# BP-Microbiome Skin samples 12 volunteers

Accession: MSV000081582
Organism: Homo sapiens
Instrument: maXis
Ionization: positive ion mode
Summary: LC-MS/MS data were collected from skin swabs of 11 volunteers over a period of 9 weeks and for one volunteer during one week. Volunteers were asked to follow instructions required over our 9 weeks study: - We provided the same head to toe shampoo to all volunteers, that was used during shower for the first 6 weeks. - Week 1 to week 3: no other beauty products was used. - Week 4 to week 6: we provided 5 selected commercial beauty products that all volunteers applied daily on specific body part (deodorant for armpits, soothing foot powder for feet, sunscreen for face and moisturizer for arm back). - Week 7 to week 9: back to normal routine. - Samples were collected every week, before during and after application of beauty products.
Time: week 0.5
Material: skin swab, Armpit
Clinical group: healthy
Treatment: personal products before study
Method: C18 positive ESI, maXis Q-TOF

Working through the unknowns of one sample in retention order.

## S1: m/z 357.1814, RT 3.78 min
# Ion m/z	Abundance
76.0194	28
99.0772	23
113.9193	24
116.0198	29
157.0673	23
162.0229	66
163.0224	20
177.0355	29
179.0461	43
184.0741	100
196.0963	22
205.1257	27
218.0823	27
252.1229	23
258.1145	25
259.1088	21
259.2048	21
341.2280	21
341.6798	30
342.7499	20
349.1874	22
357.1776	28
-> Losses from the precursor: H3PO4 to 259.2048. No confident formula. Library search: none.

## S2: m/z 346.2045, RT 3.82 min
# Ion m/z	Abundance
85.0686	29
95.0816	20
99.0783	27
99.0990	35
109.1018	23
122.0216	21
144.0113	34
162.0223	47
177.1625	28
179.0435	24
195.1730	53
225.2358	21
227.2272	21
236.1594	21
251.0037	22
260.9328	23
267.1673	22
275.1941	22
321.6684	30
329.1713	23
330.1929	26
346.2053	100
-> By mass alone: 109.1018 C8H13+. No confident formula. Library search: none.

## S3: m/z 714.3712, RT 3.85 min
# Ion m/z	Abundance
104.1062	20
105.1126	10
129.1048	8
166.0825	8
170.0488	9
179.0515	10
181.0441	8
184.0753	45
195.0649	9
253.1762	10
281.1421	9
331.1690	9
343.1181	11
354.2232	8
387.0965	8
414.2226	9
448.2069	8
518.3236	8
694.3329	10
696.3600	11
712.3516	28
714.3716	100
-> Losses from the precursor: H2O to 696.3600. By mass alone: 105.1126 C3H13N4+, 104.1062 C5H14NO+. No confident formula. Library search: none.

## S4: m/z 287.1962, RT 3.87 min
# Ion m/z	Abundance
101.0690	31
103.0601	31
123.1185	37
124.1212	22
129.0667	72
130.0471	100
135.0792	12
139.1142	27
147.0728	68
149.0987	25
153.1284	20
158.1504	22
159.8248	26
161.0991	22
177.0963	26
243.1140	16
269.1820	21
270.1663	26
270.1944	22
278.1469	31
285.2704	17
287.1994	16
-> Ion C14H27N2O4+, likely [M+H]+ of C14H26N2O4; structure open. Much of the strong signal is not assigned to this ion.

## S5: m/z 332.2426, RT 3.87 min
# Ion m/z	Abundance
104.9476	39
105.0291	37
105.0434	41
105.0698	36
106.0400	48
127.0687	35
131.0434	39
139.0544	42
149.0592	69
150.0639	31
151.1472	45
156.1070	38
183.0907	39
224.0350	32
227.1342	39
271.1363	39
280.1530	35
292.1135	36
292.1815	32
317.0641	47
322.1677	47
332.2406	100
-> By mass alone: 105.0698 C8H9+. No confident formula. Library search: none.

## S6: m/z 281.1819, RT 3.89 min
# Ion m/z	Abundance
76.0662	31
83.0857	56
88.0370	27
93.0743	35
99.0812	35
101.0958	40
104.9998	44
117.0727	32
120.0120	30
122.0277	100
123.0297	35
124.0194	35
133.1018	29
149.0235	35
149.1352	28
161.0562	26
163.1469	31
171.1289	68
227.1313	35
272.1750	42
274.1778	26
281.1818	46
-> By mass alone: 83.0857 C6H11+. No confident formula. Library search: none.

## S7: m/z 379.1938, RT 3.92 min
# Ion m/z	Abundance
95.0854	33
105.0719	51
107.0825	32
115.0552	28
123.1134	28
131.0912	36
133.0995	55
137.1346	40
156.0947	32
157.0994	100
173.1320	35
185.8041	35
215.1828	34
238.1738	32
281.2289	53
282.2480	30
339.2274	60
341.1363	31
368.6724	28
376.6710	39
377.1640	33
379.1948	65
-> Losses from the precursor: C2H8NO4P to 238.1738. By mass alone: 95.0854 C7H11+. No confident formula. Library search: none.

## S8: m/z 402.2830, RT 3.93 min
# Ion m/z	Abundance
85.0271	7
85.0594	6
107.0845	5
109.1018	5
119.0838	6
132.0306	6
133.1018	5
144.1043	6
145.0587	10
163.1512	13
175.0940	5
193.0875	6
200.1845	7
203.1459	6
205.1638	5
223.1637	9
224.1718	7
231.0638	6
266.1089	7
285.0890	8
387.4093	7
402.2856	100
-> By mass alone: 133.1018 C10H13+, 109.1018 C8H13+. No confident formula. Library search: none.

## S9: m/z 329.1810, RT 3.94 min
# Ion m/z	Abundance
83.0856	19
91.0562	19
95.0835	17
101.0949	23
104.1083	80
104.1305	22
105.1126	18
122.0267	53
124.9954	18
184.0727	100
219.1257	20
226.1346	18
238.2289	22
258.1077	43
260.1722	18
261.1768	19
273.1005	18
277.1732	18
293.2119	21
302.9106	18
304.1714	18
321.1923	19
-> By mass alone: 104.1083 C5H14NO+, 83.0856 C6H11+. No confident formula. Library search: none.

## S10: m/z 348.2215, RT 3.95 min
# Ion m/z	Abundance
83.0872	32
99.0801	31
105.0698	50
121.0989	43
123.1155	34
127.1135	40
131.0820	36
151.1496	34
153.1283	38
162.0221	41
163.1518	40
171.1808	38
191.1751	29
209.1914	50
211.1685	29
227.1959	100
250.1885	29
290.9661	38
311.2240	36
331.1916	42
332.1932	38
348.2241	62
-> By mass alone: 153.1283 C10H17O+, 105.0698 C8H9+. No confident formula. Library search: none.

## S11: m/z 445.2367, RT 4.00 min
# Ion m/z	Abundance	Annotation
91.1226	14
99.0831	11
107.0537	11	C4H11OS+
107.0859	21	C8H11+
121.1088	11
147.0860	13
149.0982	28	C7H17OS+
162.0223	40	C5H8NO3S+
167.1075	24	C10H15O2+
169.1272	12
173.9517	16
179.0479	100
180.0487	13
190.1705	11
245.9398	13
262.1577	11	C19H20N+
265.1791	14	C16H25O3+
267.1946	16	C16H27O3+
281.6991	15
293.2155	12	C15H33O3S+
427.2215	13
445.2382	81	C21H37N2O6S+ (precursor)
-> Ion C21H37N2O6S+, likely [M+H]+ of C21H36N2O6S; structure open. A better scan would help confirm this.

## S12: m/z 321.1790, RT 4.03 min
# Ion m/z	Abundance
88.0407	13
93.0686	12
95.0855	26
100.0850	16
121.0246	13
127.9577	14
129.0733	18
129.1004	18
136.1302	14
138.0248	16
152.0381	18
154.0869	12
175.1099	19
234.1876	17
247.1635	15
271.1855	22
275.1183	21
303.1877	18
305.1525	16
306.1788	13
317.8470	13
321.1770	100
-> Ion formula probably C15H26N2NaO4+. This ion alone may not settle the call.

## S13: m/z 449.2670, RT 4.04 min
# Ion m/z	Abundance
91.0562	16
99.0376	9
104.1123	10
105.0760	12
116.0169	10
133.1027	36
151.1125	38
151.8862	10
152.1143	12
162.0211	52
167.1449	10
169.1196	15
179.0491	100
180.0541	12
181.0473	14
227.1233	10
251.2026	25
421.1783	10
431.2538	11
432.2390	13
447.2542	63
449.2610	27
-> Losses from the precursor: NH3 to 432.2390, H2O to 431.2538. No confident formula. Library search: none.

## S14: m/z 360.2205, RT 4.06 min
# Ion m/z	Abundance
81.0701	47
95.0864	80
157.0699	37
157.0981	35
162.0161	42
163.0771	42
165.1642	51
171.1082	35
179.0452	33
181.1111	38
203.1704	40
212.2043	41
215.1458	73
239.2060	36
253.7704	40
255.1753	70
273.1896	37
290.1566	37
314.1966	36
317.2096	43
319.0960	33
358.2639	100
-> By mass alone: 165.1642 C12H21+, 95.0864 C7H11+, 81.0701 C6H9+. No confident formula. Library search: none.

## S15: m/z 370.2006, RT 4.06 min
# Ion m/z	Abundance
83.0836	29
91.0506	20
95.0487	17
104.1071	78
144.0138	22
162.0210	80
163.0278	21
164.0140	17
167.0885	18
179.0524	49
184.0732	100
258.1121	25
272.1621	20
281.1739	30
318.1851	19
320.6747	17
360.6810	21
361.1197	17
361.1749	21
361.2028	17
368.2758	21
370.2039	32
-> By mass alone: 104.1071 C5H14NO+. No confident formula. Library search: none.

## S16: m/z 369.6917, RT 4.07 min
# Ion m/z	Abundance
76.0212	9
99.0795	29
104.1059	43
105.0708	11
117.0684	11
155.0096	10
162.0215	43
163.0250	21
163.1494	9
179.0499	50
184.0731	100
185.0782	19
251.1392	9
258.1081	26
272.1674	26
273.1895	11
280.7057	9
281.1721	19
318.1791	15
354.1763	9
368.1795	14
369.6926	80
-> By mass alone: 163.1494 C12H19+, 105.0708 C8H9+, 104.1059 C5H14NO+. No confident formula. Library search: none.

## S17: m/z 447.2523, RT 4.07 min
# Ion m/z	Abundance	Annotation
81.0683	20
95.0506	24
105.0699	20	C8H9+
116.0233	28
123.0803	34	C8H11O+
149.1320	22	C11H17+
162.0214	32	C5H8NO3S+
179.0500	100	C13H7O+
179.1048	21
181.0415	22	C8H9N2OS+
189.1303	22	C10H21OS+
207.0722	21
224.1393	20
259.0993	20	C12H19O4S+
264.1378	28
276.1580	19
345.2204	19	C17H33N2O3S+
347.1031	24
348.2225	18
391.6785	20
411.2503	22
447.2530	92	C21H39N2O6S+ (precursor)
-> Ion C21H39N2O6S+, likely [M+H]+ of C21H38N2O6S; structure open. Likely class: Carboxylic acids and derivatives. A better scan would help confirm this.

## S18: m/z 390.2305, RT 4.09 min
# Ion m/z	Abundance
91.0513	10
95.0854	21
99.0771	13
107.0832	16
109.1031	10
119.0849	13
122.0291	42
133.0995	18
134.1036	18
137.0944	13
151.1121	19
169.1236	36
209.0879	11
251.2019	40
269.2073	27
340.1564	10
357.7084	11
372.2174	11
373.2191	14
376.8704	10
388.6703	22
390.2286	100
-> Ion formula probably C19H36NO5S+. A better scan would help confirm this.

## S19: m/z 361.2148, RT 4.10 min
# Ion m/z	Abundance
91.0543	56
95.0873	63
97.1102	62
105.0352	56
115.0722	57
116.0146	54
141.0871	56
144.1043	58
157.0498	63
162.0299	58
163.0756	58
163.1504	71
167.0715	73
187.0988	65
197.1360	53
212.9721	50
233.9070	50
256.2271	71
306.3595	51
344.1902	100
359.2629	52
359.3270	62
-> By mass alone: 91.0543 C7H7+. No confident formula. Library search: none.

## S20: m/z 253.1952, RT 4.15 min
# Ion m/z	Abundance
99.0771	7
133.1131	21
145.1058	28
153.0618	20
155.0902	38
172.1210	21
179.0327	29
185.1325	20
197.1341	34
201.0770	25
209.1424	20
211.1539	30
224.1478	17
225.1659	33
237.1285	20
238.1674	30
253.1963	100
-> Ion formula probably C19H25+. Possibly formed in the source. Much of the strong signal is not assigned to this ion.

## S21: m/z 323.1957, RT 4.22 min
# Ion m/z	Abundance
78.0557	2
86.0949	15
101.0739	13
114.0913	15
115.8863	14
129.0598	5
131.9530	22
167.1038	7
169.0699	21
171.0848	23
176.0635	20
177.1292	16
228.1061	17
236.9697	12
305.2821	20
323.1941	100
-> The ion is C15H28N2NaO4+. This ion alone may not settle the call.

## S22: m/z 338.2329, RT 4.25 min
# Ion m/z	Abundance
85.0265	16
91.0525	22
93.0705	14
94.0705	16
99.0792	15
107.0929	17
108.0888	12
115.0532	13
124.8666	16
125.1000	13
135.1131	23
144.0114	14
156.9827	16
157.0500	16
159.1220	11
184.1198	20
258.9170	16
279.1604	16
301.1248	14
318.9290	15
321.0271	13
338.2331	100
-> Losses from the precursor: C3H9N to 279.1604. By mass alone: 93.0705 C7H9+. No confident formula. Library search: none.
